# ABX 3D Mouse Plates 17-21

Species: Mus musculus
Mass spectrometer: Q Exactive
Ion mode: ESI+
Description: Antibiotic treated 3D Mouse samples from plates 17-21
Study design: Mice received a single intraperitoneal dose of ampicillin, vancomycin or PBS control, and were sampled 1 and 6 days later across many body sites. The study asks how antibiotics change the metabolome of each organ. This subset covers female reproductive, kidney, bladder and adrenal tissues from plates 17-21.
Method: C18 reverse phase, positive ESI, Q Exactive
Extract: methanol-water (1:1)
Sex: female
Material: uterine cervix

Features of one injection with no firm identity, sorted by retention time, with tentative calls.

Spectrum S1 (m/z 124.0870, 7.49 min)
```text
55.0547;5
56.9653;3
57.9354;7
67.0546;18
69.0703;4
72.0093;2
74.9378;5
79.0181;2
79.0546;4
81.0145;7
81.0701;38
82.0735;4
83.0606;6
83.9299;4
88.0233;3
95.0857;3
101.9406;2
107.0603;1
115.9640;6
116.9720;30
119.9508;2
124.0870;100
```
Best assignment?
Ion C6H10N3+, likely [M+H]+ of C6H9N3; structure open.

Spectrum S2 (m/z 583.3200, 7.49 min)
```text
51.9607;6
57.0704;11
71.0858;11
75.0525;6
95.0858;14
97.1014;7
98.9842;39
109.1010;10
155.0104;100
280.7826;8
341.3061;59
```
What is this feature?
Fragments with one fitting formula: 95.0858 C7H11+, 71.0858 C5H11+, 57.0704 C4H9+.

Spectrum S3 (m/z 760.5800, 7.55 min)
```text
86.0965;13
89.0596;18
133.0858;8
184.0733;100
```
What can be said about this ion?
Fragments with one fitting formula: 133.0858 C6H13O3+, 89.0596 C4H9O2+, 86.0965 C5H12N+.

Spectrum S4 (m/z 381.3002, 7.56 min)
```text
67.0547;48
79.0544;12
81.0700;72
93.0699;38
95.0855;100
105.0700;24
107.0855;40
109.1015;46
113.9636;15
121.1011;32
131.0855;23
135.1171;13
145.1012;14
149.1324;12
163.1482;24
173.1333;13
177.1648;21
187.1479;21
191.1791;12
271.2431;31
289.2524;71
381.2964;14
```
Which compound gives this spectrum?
Ion C23H41O4+, likely [M+H]+ of C23H40O4; structure open. Estimated probability 0.96.

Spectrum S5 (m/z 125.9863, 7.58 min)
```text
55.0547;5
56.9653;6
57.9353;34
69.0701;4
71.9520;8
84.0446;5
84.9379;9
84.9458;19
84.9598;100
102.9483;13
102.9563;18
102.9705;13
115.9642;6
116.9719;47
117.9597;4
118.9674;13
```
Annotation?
Reads as inorganic or metal-containing ion. Estimated probability 0.80.

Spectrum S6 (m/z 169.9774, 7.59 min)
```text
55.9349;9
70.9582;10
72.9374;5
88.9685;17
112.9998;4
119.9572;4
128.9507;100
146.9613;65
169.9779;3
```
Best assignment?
Reads as inorganic or metal-containing ion. Estimated probability 0.80.

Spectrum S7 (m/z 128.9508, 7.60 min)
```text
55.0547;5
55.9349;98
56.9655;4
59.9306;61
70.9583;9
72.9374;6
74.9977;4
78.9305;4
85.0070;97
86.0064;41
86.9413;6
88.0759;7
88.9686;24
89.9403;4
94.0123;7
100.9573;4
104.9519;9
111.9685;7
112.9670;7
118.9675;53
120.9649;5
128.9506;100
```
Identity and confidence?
Reads as inorganic or metal-containing ion. Estimated probability 0.80.

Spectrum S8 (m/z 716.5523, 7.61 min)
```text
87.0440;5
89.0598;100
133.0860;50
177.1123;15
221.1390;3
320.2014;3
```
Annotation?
Ion C36H78NO12+, likely [M+NH4]+ of C36H74O12; structure open. Estimated probability 0.76.
Candidates for C36H74O12 [M+NH4]+, with the chance of each: CCCCCCCCCCCCCCOCCOCCOCCOCCOCCOCCOCCOCCOCCOCCOCCO, p=0.46 | none of these, p=0.54

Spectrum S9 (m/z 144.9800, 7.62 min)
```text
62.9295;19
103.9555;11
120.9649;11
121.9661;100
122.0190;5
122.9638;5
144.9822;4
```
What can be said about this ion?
Reads as inorganic or metal-containing ion. Estimated probability 0.80.

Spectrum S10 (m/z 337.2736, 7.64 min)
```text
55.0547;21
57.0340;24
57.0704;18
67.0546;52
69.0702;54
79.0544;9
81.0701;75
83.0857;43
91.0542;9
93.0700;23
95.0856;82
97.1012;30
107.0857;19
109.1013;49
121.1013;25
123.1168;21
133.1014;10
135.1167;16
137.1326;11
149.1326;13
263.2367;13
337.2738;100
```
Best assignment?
Likely the lipid MG 18:2 (C21H38O4, [M+H-H2O]+). Estimated probability 0.70.

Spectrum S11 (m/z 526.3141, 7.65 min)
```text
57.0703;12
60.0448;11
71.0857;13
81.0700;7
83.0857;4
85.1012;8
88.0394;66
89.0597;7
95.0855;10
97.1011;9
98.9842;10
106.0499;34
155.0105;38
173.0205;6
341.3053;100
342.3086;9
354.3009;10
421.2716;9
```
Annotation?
Tentatively the lipid LPS 18:0 (C24H48NO9P, [M+H]+). Estimated probability 0.69.

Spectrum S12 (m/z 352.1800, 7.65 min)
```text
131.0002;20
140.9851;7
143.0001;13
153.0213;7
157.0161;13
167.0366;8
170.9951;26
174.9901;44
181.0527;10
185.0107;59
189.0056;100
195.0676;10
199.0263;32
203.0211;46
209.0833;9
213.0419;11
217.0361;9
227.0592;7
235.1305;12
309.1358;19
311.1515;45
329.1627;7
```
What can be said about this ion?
Reads as metal adduct ion. Estimated probability 0.76.

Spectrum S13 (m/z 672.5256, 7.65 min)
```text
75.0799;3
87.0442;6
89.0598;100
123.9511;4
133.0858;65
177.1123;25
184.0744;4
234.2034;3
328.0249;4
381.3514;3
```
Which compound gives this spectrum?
Ion C34H74NO11+, likely [M+NH4]+ of C34H70O11; structure open. Likely class: Organooxygen compounds. Estimated probability 0.89.
Candidates for C34H70O11 [M+NH4]+, with the chance of each: CCCCCCCCCCCCCCOCCOCCOCCOCCOCCOCCOCCOCCOCCOCCO, p=0.28 | CCCCCCCCCCCCC(C)OCCOCCOCCOCCOCCOCCOCCOCCOCCOCCO (in silico), p=0.05 | none of these, p=0.67

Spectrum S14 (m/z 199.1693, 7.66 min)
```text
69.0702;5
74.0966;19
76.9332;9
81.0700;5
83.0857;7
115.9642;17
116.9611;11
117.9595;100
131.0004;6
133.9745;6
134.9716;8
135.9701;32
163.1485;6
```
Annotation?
Ion C12H23O2+, likely [M+H]+ of C12H22O2; structure open. Some main peaks are unassigned, so the spectrum may be mixed.

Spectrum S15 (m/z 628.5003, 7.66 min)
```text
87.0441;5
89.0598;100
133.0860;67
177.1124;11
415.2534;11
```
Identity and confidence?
[M+NH4]+ of C32H66O10; a weak lead is CCCCCCCCCCCCCCOCCOCCOCCOCCOCCOCCOCCOCCOCCO or something close to it. Estimated probability 0.66.
Candidates for C32H66O10 [M+NH4]+, with the chance of each: CCCCCCCCCCCCCCOCCOCCOCCOCCOCCOCCOCCOCCOCCO, p=0.66 | none of these, p=0.34

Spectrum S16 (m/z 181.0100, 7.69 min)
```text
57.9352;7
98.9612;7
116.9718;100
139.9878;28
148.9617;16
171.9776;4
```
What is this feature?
Reads as inorganic or metal-containing ion. Estimated probability 0.80.

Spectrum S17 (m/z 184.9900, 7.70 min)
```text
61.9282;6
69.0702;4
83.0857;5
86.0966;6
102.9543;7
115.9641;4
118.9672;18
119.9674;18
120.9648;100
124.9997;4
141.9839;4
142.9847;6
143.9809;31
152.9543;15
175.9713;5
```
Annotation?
Reads as inorganic or metal-containing ion. Estimated probability 0.80.

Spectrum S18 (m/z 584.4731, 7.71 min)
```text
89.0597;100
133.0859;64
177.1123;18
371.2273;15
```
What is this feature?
[M+NH4]+ of C30H62O9; a weak lead is CCCCCCCCCCCCCCOCCOCCOCCOCCOCCOCCOCCOCCO or something close to it. Likely class: Organooxygen compounds. Estimated probability 0.60.
Candidates for C30H62O9 [M+NH4]+, with the chance of each: CCCCCCCCCCCCCCOCCOCCOCCOCCOCCOCCOCCOCCO, p=0.60 | none of these, p=0.40

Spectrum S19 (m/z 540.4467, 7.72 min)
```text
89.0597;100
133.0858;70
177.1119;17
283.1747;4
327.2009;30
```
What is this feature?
[M+NH4]+ of C28H58O8; a weak lead is CCCCCCCCCCCCCCOCCOCCOCCOCCOCCOCCOCCO or something close to it. Likely class: Organooxygen compounds. Estimated probability 0.61.
Candidates for C28H58O8 [M+NH4]+, with the chance of each: CCCCCCCCCCCCCCOCCOCCOCCOCCOCCOCCOCCO, p=0.61 | none of these, p=0.39

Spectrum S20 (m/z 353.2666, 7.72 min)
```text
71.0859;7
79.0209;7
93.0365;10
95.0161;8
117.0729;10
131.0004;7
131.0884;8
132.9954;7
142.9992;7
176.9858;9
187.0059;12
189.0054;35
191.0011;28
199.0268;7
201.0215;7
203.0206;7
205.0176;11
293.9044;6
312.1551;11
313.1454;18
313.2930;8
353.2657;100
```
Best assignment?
The ion is C19H38NaO4+. Another ion of the same compound would help confirm this. Some main peaks are unassigned, so the spectrum may be mixed.

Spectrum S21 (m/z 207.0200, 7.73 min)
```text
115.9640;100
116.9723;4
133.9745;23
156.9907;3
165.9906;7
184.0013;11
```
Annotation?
Reads as inorganic or metal-containing ion. This scan alone may not settle the call. Estimated probability 0.78.

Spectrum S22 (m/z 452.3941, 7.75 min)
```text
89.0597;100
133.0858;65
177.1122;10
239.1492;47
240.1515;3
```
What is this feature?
[M+NH4]+ of C24H50O6; probably CCCCCCCCCCCCCCOCCOCCOCCOCCOCCO or a near isomer. Estimated probability 0.74.
Candidates for C24H50O6 [M+NH4]+, with the chance of each: CCCCCCCCCCCCCCOCCOCCOCCOCCOCCO, p=0.74 | none of these, p=0.26
